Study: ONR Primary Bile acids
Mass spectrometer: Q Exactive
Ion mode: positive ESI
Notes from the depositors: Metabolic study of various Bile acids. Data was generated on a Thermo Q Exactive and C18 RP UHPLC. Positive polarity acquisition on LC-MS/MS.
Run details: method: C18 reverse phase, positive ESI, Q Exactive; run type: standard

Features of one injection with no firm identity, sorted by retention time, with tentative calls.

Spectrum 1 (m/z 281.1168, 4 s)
133.065	100	C9H9O+
281.117	15	C18H17O3+ precursor
263.106	12	C18H15O2+
149.060	11	C9H9O2+
78.000	7
241.788	7
75.084	6
Composition C18H17O3+; not identified further. Class: Furanoid lignans. Confidence 0.98.
Ranked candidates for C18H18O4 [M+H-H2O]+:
- Enterolactone, O=C1OCC(Cc2cccc(O)c2)C1Cc1cccc(O)c1 (30%)
- other (70%)

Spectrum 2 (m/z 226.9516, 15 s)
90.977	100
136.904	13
Reads as inorganic or metal-containing ion. Confidence 0.65.

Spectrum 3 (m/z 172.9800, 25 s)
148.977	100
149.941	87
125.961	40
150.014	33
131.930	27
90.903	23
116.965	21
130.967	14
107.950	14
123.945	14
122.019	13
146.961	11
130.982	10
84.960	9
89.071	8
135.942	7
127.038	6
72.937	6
Reads as inorganic or metal-containing ion. Confidence 0.80.

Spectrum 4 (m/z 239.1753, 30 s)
239.175	100	C13H23N2O2+ precursor
123.117	45	C9H15+
166.086	34	C9H12NO2+
84.960	25
221.965	7
112.931	5
136.851	5
134.977	5
C13H23N2O2+; most likely C13H22N2O2 as [M+H]+. No structure assigned. Confidence 0.76.
Ranked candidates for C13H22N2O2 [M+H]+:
- 1-(2,2,6,6-tetramethylpiperidin-4-yl)pyrrolidine-2,5-dione, CC1(C)CC(N2C(=O)CCC2=O)CC(C)(C)N1 (24%)
- 1-(2,2,6,6-tetramethylpiperidin-4-yl)pyrrolidine-2,4-dione, CC1(C)CC(N2CC(=O)CC2=O)CC(C)(C)N1 (16%)
- 3-(2,2,6,6-tetramethylpiperidin-4-yl)pyrrolidine-2,5-dione, CC1(C)CC(C2CC(=O)NC2=O)CC(C)(C)N1 (6%)
- other (54%)

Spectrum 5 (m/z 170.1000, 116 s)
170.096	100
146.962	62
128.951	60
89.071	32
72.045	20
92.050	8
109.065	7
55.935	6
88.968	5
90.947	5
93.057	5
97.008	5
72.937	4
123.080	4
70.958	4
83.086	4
By mass alone: 89.071 C3H9N2O+, 83.086 C6H11+. No formula scored well. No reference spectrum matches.

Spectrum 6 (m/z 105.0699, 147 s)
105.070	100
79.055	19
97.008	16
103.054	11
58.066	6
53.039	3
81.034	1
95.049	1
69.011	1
Composition C8H9+; not identified further.

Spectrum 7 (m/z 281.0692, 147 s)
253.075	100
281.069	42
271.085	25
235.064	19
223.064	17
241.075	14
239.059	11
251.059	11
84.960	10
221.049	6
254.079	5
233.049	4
Reads as metal adduct ion. Confidence 0.73.

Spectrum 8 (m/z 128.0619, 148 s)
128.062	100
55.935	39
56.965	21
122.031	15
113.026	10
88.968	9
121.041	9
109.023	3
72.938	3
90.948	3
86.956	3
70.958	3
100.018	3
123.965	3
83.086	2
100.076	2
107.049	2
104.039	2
No formula scored well. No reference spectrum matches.
